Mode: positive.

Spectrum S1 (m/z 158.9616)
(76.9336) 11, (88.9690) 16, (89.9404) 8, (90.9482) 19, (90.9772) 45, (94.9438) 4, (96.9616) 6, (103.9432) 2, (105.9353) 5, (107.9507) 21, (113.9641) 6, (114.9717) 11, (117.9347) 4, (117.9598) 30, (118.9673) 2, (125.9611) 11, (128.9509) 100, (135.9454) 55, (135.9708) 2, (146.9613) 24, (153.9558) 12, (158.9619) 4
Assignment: Reads as inorganic or metal-containing ion. Confidence 0.80. It comes off at 5.4 min.

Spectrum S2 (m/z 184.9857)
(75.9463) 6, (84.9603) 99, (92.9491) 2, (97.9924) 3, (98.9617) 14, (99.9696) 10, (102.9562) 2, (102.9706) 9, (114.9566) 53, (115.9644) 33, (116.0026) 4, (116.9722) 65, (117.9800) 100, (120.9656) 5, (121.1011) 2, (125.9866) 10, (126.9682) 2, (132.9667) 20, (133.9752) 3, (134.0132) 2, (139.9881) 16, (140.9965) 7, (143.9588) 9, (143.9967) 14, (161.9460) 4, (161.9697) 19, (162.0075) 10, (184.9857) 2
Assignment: Reads as inorganic or metal-containing ion. Confidence 0.80. It comes off at 5.7 min.

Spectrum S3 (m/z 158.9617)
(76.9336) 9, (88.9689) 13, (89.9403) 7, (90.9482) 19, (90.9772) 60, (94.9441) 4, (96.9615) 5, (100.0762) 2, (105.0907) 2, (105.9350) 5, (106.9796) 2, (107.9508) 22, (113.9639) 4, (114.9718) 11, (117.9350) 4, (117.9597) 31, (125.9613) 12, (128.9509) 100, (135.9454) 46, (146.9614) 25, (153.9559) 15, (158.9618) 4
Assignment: Reads as inorganic or metal-containing ion. Confidence 0.80. It comes off at 5.9 min.

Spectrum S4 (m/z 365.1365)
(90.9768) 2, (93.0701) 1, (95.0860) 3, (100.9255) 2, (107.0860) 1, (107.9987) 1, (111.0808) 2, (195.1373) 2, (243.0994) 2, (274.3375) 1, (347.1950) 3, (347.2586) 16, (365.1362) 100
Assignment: Ion formula C20H22NaO5+; adduct and structure open. Another ion of the same compound would help confirm this. It comes off at 6.5 min.

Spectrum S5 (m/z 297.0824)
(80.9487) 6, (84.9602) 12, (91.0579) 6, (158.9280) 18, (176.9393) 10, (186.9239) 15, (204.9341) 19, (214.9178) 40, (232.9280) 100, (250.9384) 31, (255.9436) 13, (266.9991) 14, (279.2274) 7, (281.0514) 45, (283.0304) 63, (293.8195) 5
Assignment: Reads as iron adduct ion (FeC10H25O4S+). Confidence 0.56. It comes off at 6.7 min.

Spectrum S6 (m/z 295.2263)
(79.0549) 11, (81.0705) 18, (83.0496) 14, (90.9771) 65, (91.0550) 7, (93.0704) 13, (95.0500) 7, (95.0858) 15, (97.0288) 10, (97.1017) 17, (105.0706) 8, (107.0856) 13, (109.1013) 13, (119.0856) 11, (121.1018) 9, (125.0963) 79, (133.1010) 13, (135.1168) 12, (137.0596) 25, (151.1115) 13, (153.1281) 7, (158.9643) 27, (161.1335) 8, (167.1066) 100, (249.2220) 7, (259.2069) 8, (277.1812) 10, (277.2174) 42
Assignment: Ion formula C18H31O3+; adduct and structure open. Confidence 1.00. It comes off at 6.7 min.
Fragment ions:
m/z 79.0549 C6H7+
m/z 81.0705 C6H9+
m/z 83.0496 C5H7O+
m/z 91.0550 C7H7+
m/z 93.0704 C7H9+
m/z 95.0500 C6H7O+
m/z 95.0858 C7H11+
m/z 97.0288 C5H5O2+ loss of C13H26O
m/z 97.1017 C7H13+ loss of C11H18O3
m/z 105.0706 C8H9+ loss of C10H22O3
m/z 107.0856 C8H11+ loss of C10H20O3
m/z 109.1013 C8H13+ loss of C10H18O3
m/z 119.0856 C9H11+ loss of C9H20O3
m/z 121.1018 C9H13+ loss of C9H18O3
m/z 125.0963 C8H13O+ loss of C10H18O2
m/z 133.1010 C10H13+ loss of C8H18O3
m/z 135.1168 C10H15+ loss of C8H16O3
m/z 137.0596 C8H9O2+ loss of C10H22O
m/z 151.1115 C10H15O+ loss of C8H16O2
m/z 153.1281 C10H17O+ loss of C8H14O2
m/z 161.1335 C12H17+ loss of C6H14O3
m/z 167.1066 C10H15O2+ loss of C8H16O
m/z 249.2220 C17H29O+ loss of CH2O2
m/z 259.2069 C18H27O+ loss of 2 H2O
m/z 277.2174 C18H29O2+ loss of H2O

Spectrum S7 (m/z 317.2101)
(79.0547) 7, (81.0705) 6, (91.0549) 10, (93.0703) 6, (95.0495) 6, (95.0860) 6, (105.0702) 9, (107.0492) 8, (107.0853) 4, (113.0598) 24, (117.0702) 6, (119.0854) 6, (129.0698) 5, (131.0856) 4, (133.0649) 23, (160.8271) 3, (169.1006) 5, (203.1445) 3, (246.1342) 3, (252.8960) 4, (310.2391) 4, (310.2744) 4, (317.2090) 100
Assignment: Tentative formulas, best first: C20H29O3+ 0.36; C18H30NaO3+ 0.09. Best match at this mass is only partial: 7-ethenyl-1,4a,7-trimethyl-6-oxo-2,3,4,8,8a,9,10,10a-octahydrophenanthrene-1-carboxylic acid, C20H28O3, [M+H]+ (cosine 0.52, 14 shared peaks). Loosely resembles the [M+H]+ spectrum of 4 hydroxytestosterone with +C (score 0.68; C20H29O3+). It comes off at 6.7 min.

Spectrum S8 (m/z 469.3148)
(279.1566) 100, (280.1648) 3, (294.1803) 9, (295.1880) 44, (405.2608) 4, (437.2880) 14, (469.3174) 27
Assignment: Tentative formulas, best first: C24H46NaO7+ 0.13. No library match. It comes off at 7.3 min.

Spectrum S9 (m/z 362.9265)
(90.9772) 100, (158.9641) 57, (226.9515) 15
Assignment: Reads as salt cluster ion (C5H5O10Na6+). Confidence 0.94. It comes off at 7.4 min.

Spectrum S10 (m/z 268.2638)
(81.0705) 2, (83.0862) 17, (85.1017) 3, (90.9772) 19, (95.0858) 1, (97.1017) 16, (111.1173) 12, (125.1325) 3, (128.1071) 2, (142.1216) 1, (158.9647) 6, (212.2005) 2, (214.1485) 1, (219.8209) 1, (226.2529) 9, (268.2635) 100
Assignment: C17H34NO+; most likely C17H33NO as [M+H]+. No structure assigned. Confidence 0.82. It comes off at 7.6 min.
Possible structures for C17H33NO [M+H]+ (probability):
N-[(E)-pentadec-2-enyl]acetamide, CCCCCCCCCCCCC=CCNC(C)=O, p=30%
something else, p=70%
Fragment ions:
m/z 81.0705 C6H9+ loss of C11H25NO
m/z 83.0862 C6H11+ loss of C11H23NO
m/z 85.1017 C6H13+ loss of C11H21NO
m/z 95.0858 C7H11+ loss of C10H23NO
m/z 97.1017 C7H13+ loss of C10H21NO
m/z 111.1173 C8H15+ loss of C9H19NO
m/z 125.1325 C9H17+ loss of C8H17NO
m/z 128.1071 C7H14NO+ loss of C10H20
m/z 212.2005 C13H26NO+ loss of C4H8
m/z 226.2529 C15H32N+ loss of C2H2O
m/z 268.2635 precursor

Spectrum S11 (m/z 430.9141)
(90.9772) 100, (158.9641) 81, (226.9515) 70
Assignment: Reads as salt cluster ion (C6H6O12Na7+). Confidence 0.84. It comes off at 7.7 min.

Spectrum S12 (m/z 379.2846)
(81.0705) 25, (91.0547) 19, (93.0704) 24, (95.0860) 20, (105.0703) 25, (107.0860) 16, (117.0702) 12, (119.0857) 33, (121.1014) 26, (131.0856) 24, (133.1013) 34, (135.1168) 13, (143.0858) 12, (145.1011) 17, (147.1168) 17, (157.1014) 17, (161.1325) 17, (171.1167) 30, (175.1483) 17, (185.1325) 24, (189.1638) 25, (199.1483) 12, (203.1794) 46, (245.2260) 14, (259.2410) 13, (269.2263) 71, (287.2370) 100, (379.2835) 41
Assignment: C23H39O4+; most likely C23H38O4 as [M+H]+. No structure assigned. Confidence 0.99. It comes off at 7.7 min.
Fragment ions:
m/z 81.0705 C6H9+
m/z 91.0547 C7H7+
m/z 93.0704 C7H9+
m/z 95.0860 C7H11+
m/z 105.0703 C8H9+
m/z 107.0860 C8H11+
m/z 117.0702 C9H9+
m/z 119.0857 C9H11+
m/z 121.1014 C9H13+
m/z 131.0856 C10H11+
m/z 133.1013 C10H13+
m/z 135.1168 C10H15+
m/z 143.0858 C11H11+
m/z 145.1011 C11H13+
m/z 147.1168 C11H15+
m/z 157.1014 C12H13+
m/z 161.1325 C12H17+
m/z 171.1167 C13H15+
m/z 175.1483 C13H19+
m/z 185.1325 C14H17+ loss of C9H22O4
m/z 189.1638 C14H21+ loss of C9H18O4
m/z 199.1483 C15H19+ loss of C8H20O4
m/z 203.1794 C15H23+ loss of C8H16O4
m/z 245.2260 C18H29+ loss of C5H10O4
m/z 269.2263 C20H29+ loss of C3H10O4
m/z 287.2370 C20H31O+ loss of C3H8O3
m/z 379.2835 precursor

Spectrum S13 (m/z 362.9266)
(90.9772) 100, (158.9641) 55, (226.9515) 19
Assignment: Reads as inorganic or metal-containing ion. Confidence 0.80. It comes off at 7.7 min.

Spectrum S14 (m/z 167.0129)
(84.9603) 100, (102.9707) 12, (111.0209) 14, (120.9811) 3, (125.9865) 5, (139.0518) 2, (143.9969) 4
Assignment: Reads as inorganic or metal-containing ion. Confidence 0.80. It comes off at 7.9 min.

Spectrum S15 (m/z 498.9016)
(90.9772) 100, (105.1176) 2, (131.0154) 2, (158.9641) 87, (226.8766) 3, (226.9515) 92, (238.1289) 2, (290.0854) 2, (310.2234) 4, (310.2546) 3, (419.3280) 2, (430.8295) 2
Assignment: Reads as salt cluster ion (C7H3O10F6Na6+). Confidence 0.96. It comes off at 8.0 min.

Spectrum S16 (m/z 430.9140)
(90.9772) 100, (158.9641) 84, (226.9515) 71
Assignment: Reads as salt cluster ion (C6H6O12Na7+). Confidence 0.84. It comes off at 8.2 min.

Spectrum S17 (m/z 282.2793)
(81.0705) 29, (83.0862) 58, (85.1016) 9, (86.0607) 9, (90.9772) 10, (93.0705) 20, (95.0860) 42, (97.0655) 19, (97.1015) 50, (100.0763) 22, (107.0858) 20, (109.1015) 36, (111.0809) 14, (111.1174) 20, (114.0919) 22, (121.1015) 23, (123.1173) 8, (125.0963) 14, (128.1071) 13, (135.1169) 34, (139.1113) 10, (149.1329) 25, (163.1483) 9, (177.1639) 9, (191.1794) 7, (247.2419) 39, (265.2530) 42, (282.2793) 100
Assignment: A weak lead: FA 18:1 amide, C18H35NO, [M+H]+. Confidence 0.52. It comes off at 8.3 min.
Fragment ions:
m/z 81.0705 C6H9+
m/z 83.0862 C6H11+ loss of C12H25NO
m/z 85.1016 C6H13+ loss of C12H23NO
m/z 86.0607 C4H8NO+ loss of C14H28
m/z 93.0705 C7H9+ loss of C11H27NO
m/z 95.0860 C7H11+ loss of C11H25NO
m/z 97.0655 C6H9O+ loss of C12H27N
m/z 97.1015 C7H13+ loss of C11H23NO
m/z 100.0763 C5H10NO+ loss of C13H26
m/z 107.0858 C8H11+ loss of C10H25NO
m/z 109.1015 C8H13+ loss of C10H23NO
m/z 111.0809 C7H11O+ loss of C11H25N
m/z 111.1174 C8H15+ loss of C10H21NO
m/z 114.0919 C6H12NO+ loss of C12H24
m/z 121.1015 C9H13+ loss of C9H23NO
m/z 123.1173 C9H15+ loss of C9H21NO
m/z 125.0963 C8H13O+ loss of C10H23N
m/z 128.1071 C7H14NO+ loss of C11H22
m/z 135.1169 C10H15+ loss of C8H21NO
m/z 139.1113 C9H15O+ loss of C9H21N
m/z 149.1329 C11H17+ loss of C7H19NO
m/z 247.2419 C18H31+ loss of H2O + NH3
m/z 265.2530 C18H33O+ loss of NH3
m/z 282.2793 precursor

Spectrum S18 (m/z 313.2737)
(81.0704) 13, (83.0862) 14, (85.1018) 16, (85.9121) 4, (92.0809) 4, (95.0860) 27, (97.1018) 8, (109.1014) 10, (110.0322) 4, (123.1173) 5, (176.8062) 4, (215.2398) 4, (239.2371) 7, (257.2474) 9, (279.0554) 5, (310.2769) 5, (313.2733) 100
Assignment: Likely the lipid MG 16:0 (C19H38O4, [M+H-H2O]+). Confidence 0.80. It comes off at 8.4 min.
Fragment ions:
m/z 81.0704 C6H9+
m/z 83.0862 C6H11+
m/z 85.1018 C6H13+
m/z 95.0860 C7H11+
m/z 97.1018 C7H13+
m/z 109.1014 C8H13+
m/z 123.1173 C9H15+ loss of C10H22O3
m/z 239.2371 C16H31O+ loss of C3H6O2
m/z 257.2474 C16H33O2+ loss of C3H4O
m/z 313.2733 precursor

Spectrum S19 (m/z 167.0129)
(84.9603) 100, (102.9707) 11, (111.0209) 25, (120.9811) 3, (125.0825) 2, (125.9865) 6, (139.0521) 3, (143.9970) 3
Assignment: Reads as inorganic or metal-containing ion. Confidence 0.80. It comes off at 8.4 min.

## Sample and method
Source: Stachytarpheta cayennensis
MS platform: Q Exactive
Run details: method: C18 reverse phase, positive mode, Q Exactive; extract: methanol-water (4:1); material: plant; latitude and longitude as deposited: 21.64 N, 158.07 W
Dataset: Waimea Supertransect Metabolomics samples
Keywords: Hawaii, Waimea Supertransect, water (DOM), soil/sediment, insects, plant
